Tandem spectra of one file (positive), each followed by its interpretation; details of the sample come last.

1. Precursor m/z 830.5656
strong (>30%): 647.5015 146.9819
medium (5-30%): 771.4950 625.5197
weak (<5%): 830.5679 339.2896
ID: Ion C46H82NNaO8P+, likely [M+Na]+ of C46H82NO8P; structure open. Likely class: Glycerophospholipids. Elutes at 1128 s.
Annotated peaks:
m/z 146.9819 C2H5NaO4P+
m/z 339.2896 C21H39O3+
m/z 771.4950 C43H73NaO8P+ (loss of C3H9N)
m/z 830.5679 C46H82NNaO8P+ (precursor)

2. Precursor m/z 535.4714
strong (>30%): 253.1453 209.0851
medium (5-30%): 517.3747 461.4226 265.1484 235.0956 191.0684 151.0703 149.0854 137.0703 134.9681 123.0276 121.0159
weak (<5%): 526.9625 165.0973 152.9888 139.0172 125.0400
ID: The ion is C34H63O4+. This scan alone may not settle the call. Some main peaks are unassigned, so the spectrum may be mixed. Elutes at 1076 s.

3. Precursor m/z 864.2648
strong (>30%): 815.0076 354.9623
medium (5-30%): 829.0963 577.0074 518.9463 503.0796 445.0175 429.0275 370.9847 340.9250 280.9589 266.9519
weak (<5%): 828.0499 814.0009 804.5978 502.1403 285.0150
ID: Likely siloxane background ion. This scan alone may not settle the call. Elutes at 1127 s.

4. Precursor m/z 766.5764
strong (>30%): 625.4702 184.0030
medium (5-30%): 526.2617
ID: Ion formula probably C44H81NO7P+. This scan alone may not settle the call. Elutes at 1171 s.

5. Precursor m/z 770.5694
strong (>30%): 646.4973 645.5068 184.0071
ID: Ion formula probably C43H81NO8P+. This scan alone may not settle the call. Elutes at 1086 s.

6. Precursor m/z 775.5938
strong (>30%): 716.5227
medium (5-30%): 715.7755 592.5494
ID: Tentatively the lipid PC 34:2 (C42H80NO8P, [M+NH4]+). This scan alone may not settle the call. Elutes at 1161 s.
Annotated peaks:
m/z 716.5227 C39H75NO8P+ (loss of C3H9N)

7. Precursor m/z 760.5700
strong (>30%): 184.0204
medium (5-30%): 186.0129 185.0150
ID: Ion formula probably C45H78NO8+. This scan alone may not settle the call. Elutes at 1157 s.

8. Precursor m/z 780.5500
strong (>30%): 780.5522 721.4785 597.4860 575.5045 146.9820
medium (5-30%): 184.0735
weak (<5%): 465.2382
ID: Ion C42H80NNaO8P+, likely [M+Na]+ of C42H80NO8P; structure open. Likely class: Glycerophospholipids. Elutes at 1153 s.
Annotated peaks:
m/z 146.9820 C2H5NaO4P+
m/z 575.5045 C37H67O4+
m/z 721.4785 C39H71NaO8P+ (loss of C3H9N)
m/z 780.5522 C42H80NNaO8P+ (precursor)

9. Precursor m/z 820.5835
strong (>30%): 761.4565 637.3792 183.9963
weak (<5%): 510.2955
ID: Ion formula probably C47H83NO8P+. Elutes at 1153 s.

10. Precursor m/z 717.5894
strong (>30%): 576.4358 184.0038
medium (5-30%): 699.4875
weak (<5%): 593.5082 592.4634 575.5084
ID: Ion formula probably C40H82N2O6P+. This scan alone may not settle the call. Elutes at 1157 s.

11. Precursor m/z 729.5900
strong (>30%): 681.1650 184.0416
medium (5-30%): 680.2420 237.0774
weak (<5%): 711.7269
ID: Ion formula probably C41H82N2O6P+. This scan alone may not settle the call. Some main peaks are unassigned, so the spectrum may be mixed. Elutes at 1110 s.

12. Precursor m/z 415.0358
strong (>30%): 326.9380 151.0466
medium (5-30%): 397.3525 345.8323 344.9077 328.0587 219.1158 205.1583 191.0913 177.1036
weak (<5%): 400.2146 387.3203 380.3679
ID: Likely inorganic or metal-containing ion. This scan alone may not settle the call. Elutes at 1110 s.

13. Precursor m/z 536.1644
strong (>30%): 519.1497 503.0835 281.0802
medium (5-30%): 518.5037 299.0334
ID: Likely siloxane background ion. This scan alone may not settle the call. Elutes at 1104 s.

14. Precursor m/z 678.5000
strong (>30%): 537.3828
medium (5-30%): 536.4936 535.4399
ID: Ion formula probably C44H69ClNO2+. This scan alone may not settle the call. Elutes at 1080 s.

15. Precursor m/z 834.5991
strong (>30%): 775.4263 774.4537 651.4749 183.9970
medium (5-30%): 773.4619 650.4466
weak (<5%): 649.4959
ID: Ion formula probably C48H85NO8P+. This scan alone may not settle the call. Some main peaks are unassigned, so the spectrum may be mixed. Elutes at 1181 s.

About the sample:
MS platform: LTQ Velos ETD
Study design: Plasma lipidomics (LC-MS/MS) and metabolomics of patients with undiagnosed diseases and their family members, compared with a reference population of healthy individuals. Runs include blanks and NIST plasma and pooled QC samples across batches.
Method: LC-MS/MS lipidomics, positive mode
Run type: pooled QC
Dataset: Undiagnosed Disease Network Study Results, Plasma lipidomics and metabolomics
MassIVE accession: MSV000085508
